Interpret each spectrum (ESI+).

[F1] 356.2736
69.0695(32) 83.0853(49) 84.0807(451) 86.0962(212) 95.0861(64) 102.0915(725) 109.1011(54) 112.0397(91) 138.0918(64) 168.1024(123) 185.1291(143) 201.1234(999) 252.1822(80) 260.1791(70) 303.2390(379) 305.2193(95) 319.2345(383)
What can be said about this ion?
Small ions: 138.0918 C8H12NO+, 112.0397 C5H6NO2+, 109.1011 C8H13+, 95.0861 C7H11+, 86.0962 C5H12N+, 84.0807 C5H10N+. Commonly read as 86.0962 (leucine or isoleucine immonium), 84.0807 (lysine or pipecolate immonium), though other structures fit. No formula scored well. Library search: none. Eluted at 662 s.

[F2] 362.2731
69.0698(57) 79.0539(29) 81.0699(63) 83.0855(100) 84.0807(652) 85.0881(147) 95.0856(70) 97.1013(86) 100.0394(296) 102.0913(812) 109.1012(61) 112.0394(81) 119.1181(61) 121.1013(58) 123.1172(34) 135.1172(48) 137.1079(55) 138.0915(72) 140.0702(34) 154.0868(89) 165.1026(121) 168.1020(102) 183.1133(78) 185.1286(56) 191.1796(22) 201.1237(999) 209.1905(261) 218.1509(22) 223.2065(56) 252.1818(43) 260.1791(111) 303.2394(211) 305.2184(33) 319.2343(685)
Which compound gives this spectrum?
Small ions: 154.0868 C8H12NO2+, 137.1079 C8H13N2+, 121.1013 C9H13+, 119.1181 C5H15N2O+, 112.0394 C5H6NO2+, 109.1012 C8H13+, 100.0394 C4H6NO2+, 97.1013 C7H13+, 95.0856 C7H11+, 84.0807 C5H10N+, 83.0855 C6H11+, 81.0699 C6H9+, 69.0698 C5H9+. Commonly read as 84.0807 (lysine or pipecolate immonium), though other structures fit. No formula scored well. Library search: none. Eluted at 663 s.

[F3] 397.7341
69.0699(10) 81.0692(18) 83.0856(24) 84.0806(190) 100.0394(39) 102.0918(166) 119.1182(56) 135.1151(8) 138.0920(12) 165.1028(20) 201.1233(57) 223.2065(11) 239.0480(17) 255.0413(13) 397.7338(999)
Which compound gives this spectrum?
Small ions: 138.0920 C8H12NO+, 119.1182 C5H15N2O+, 102.0918 C5H12NO+, 100.0394 C4H6NO2+, 84.0806 C5H10N+, 83.0856 C6H11+, 81.0692 C6H9+, 69.0699 C5H9+. Commonly read as 84.0806 (lysine or pipecolate immonium), though other structures fit. No formula scored well. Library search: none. Eluted at 663 s.

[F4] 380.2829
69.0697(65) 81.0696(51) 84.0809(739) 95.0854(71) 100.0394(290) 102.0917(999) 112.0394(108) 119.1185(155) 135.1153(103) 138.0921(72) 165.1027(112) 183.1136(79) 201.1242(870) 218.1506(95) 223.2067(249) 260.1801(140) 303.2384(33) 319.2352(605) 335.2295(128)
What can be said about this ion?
Small ions: 138.0921 C8H12NO+, 119.1185 C5H15N2O+, 112.0394 C5H6NO2+, 102.0917 C5H12NO+, 100.0394 C4H6NO2+, 95.0854 C7H11+, 84.0809 C5H10N+, 81.0696 C6H9+, 69.0697 C5H9+. Commonly read as 84.0809 (lysine or pipecolate immonium), though other structures fit. No formula scored well. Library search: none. Eluted at 665 s.

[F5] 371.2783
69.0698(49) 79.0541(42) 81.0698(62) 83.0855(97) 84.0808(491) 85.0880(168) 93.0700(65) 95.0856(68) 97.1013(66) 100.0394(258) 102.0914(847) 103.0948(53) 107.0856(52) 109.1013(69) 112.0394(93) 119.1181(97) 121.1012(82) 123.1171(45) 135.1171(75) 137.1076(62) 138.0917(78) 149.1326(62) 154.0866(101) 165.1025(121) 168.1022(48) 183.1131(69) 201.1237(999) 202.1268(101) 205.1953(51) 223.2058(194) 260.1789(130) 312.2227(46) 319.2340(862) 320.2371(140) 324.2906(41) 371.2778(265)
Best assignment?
Small ions: 154.0866 C8H12NO2+, 149.1326 C11H17+, 138.0917 C8H12NO+, 137.1076 C8H13N2+, 135.1171 C10H15+, 121.1012 C9H13+, 119.1181 C5H15N2O+, 112.0394 C5H6NO2+, 109.1013 C8H13+, 107.0856 C8H11+, 100.0394 C4H6NO2+, 97.1013 C7H13+, 95.0856 C7H11+, 93.0700 C7H9+, 84.0808 C5H10N+, 83.0855 C6H11+, 81.0698 C6H9+. Commonly read as 84.0808 (lysine or pipecolate immonium), though other structures fit. No formula scored well. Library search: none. Eluted at 665 s.

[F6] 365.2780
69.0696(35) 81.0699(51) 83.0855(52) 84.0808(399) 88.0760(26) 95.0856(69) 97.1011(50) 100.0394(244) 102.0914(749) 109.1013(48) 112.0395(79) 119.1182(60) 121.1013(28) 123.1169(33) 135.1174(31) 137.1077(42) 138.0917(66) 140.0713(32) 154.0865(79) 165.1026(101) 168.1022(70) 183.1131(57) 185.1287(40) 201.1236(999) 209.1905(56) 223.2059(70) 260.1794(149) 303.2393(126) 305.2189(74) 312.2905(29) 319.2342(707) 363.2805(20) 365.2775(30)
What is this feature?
Small ions: 154.0865 C8H12NO2+, 138.0917 C8H12NO+, 119.1182 C5H15N2O+, 112.0395 C5H6NO2+, 100.0394 C4H6NO2+, 95.0856 C7H11+, 84.0808 C5H10N+, 83.0855 C6H11+, 81.0699 C6H9+. Commonly read as 84.0808 (lysine or pipecolate immonium), though other structures fit. No formula scored well. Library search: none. Eluted at 665 s.

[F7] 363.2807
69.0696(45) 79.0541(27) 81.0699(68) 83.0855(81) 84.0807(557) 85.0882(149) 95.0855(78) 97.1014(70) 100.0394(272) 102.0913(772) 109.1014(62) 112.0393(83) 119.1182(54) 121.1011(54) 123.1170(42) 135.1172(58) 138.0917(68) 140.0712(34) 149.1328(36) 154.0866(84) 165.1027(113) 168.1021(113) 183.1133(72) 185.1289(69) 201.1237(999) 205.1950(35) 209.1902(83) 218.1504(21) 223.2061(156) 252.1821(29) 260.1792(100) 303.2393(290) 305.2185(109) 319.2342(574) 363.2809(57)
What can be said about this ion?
Small ions: 154.0866 C8H12NO2+, 138.0917 C8H12NO+, 135.1172 C10H15+, 121.1011 C9H13+, 119.1182 C5H15N2O+, 112.0393 C5H6NO2+, 109.1014 C8H13+, 100.0394 C4H6NO2+, 97.1014 C7H13+, 95.0855 C7H11+, 84.0807 C5H10N+, 83.0855 C6H11+, 81.0699 C6H9+. Commonly read as 84.0807 (lysine or pipecolate immonium), though other structures fit. No formula scored well. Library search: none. Eluted at 665 s.

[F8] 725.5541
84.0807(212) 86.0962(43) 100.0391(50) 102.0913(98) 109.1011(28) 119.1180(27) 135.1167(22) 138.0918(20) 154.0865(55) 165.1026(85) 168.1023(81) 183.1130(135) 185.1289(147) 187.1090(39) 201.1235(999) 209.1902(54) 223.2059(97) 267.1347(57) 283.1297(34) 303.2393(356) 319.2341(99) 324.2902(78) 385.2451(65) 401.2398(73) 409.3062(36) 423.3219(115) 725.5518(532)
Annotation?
Small ions: 154.0865 C8H12NO2+, 100.0391 C4H6NO2+, 84.0807 C5H10N+. Commonly read as 84.0807 (lysine or pipecolate immonium), though other structures fit. No formula scored well. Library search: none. Eluted at 666 s.

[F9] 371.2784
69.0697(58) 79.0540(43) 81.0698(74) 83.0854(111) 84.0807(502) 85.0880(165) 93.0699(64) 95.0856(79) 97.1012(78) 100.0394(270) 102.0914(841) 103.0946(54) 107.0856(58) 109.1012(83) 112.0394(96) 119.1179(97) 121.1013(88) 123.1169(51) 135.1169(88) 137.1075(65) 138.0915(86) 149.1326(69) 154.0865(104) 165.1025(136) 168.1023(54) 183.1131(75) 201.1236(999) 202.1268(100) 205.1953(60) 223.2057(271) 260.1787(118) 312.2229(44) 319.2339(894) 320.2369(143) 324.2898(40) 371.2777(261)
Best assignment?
Small ions: 154.0865 C8H12NO2+, 149.1326 C11H17+, 137.1075 C8H13N2+, 135.1169 C10H15+, 123.1169 C9H15+, 121.1013 C9H13+, 119.1179 C5H15N2O+, 112.0394 C5H6NO2+, 109.1012 C8H13+, 107.0856 C8H11+, 100.0394 C4H6NO2+, 97.1012 C7H13+, 95.0856 C7H11+, 93.0699 C7H9+, 84.0807 C5H10N+, 83.0854 C6H11+, 81.0698 C6H9+, 69.0697 C5H9+. Commonly read as 84.0807 (lysine or pipecolate immonium), though other structures fit. No formula scored well. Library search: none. Eluted at 667 s.

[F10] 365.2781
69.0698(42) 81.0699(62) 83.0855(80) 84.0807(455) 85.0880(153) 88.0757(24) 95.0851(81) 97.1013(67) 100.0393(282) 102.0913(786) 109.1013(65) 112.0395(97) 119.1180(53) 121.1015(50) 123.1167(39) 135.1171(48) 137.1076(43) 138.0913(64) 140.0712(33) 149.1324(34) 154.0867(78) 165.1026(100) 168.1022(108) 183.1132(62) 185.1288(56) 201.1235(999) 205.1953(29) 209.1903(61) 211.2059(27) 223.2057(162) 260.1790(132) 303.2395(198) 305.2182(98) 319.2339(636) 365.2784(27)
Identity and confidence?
Ion formula probably C21H37N2O3+. A better scan would help confirm this. Eluted at 667 s.
Assigned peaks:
69.0698 = C5H9+
81.0699 = C6H9+
83.0855 = C6H11+
84.0807 = C5H10N+
95.0851 = C7H11+
97.1013 = C7H13+
100.0393 = C4H6NO2+
102.0913 = C5H12NO+
109.1013 = C8H13+
112.0395 = C5H6NO2+
119.1180 = C5H15N2O+
121.1015 = C9H13+
135.1171 = C10H15+
137.1076 = C8H13N2+
138.0913 = C8H12NO+
154.0867 = C8H12NO2+
168.1022 = C9H14NO2+
183.1132 = C9H15N2O2+
185.1288 = C9H17N2O2+
209.1903 = C14H25O+
223.2057 = C15H27O+
365.2784 = C21H37N2O3+ precursor
Candidates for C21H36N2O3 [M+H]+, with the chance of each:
CCC12CN(C(=O)CC(C)C)CC(CC)(CN(C(=O)CC(C)C)C1)C2=O 13%
none of these 87%

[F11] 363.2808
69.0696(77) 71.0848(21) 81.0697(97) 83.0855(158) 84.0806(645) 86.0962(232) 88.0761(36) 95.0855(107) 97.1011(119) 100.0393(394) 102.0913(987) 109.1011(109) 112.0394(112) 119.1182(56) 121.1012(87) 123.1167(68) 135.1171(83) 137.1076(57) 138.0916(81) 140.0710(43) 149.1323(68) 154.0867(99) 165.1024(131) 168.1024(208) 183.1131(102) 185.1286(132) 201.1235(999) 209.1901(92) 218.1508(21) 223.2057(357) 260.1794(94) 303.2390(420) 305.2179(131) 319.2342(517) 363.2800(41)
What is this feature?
Small ions: 154.0867 C8H12NO2+, 149.1323 C11H17+, 138.0916 C8H12NO+, 137.1076 C8H13N2+, 135.1171 C10H15+, 123.1167 C9H15+, 121.1012 C9H13+, 119.1182 C5H15N2O+, 112.0394 C5H6NO2+, 109.1011 C8H13+, 100.0393 C4H6NO2+, 97.1011 C7H13+, 95.0855 C7H11+, 86.0962 C5H12N+, 84.0806 C5H10N+, 83.0855 C6H11+, 81.0697 C6H9+, 69.0696 C5H9+. Commonly read as 86.0962 (leucine or isoleucine immonium), 84.0806 (lysine or pipecolate immonium), though other structures fit. No formula scored well. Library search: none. Eluted at 667 s.

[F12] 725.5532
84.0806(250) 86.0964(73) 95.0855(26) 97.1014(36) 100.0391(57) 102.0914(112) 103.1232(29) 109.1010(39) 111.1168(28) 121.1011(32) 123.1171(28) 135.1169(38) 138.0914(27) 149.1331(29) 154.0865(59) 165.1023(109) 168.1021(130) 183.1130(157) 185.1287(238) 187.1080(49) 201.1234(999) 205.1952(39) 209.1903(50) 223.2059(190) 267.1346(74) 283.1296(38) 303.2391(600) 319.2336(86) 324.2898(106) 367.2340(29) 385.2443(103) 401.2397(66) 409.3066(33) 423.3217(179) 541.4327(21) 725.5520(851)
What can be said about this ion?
Small ions: 154.0865 C8H12NO2+, 100.0391 C4H6NO2+, 86.0964 C5H12N+, 84.0806 C5H10N+. Commonly read as 84.0806 (lysine or pipecolate immonium), though other structures fit. No formula scored well. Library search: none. Eluted at 667 s.

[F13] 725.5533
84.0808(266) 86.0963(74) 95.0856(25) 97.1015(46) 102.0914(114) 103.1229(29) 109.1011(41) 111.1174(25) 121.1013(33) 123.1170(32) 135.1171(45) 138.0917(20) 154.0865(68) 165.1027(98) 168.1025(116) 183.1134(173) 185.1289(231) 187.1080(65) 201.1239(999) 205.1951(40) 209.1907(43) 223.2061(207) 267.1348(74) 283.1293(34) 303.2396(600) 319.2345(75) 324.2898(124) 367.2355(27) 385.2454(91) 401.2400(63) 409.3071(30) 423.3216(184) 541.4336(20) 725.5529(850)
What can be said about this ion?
Small ions: 154.0865 C8H12NO2+, 86.0963 C5H12N+, 84.0808 C5H10N+. Commonly read as 84.0808 (lysine or pipecolate immonium), though other structures fit. No formula scored well. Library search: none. Eluted at 668 s.

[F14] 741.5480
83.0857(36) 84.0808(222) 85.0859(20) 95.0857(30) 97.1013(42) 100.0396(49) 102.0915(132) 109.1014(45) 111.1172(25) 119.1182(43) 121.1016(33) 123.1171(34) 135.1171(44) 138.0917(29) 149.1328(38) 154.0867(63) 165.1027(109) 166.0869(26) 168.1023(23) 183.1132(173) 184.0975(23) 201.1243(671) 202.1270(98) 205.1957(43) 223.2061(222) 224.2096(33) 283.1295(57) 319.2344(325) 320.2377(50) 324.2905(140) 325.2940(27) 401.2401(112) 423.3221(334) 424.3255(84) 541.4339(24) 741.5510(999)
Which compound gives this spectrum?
Small ions: 154.0867 C8H12NO2+, 149.1328 C11H17+, 135.1171 C10H15+, 123.1171 C9H15+, 119.1182 C5H15N2O+, 109.1014 C8H13+, 102.0915 C5H12NO+, 100.0396 C4H6NO2+, 97.1013 C7H13+, 84.0808 C5H10N+, 83.0857 C6H11+. Commonly read as 84.0808 (lysine or pipecolate immonium), though other structures fit. No formula scored well. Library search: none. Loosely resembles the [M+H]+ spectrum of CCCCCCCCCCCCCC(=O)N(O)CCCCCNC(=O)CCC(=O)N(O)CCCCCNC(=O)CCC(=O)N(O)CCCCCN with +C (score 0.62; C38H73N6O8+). Eluted at 669 s.

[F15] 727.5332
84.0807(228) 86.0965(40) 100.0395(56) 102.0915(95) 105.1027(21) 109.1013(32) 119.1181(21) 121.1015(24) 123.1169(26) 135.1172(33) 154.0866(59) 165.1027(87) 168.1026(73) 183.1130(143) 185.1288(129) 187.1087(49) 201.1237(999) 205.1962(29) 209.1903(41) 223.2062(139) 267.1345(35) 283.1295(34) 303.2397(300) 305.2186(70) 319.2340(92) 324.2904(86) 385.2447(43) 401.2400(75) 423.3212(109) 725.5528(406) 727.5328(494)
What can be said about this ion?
Small ions: 168.1026 C9H14NO2+, 154.0866 C8H12NO2+, 102.0915 C5H12NO+, 100.0395 C4H6NO2+, 84.0807 C5H10N+. Commonly read as 84.0807 (lysine or pipecolate immonium), though other structures fit. No formula scored well. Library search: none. Eluted at 670 s.

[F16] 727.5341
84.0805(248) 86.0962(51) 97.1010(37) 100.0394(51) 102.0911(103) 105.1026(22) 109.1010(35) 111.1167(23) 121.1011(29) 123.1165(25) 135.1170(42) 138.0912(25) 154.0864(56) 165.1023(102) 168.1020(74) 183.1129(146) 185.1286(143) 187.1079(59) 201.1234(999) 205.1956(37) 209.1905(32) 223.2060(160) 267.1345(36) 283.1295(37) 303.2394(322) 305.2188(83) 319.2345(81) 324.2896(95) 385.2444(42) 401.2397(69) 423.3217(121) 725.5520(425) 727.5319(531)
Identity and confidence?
Small ions: 154.0864 C8H12NO2+, 100.0394 C4H6NO2+, 86.0962 C5H12N+, 84.0805 C5H10N+. Commonly read as 84.0805 (lysine or pipecolate immonium), though other structures fit. No formula scored well. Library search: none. Eluted at 671 s.

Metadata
Organism or sample type: Tenacibaculum
Acquired on: impact II
Sample metadata: extract: Wet; medium: agar; strain: Cn-5-34
Title: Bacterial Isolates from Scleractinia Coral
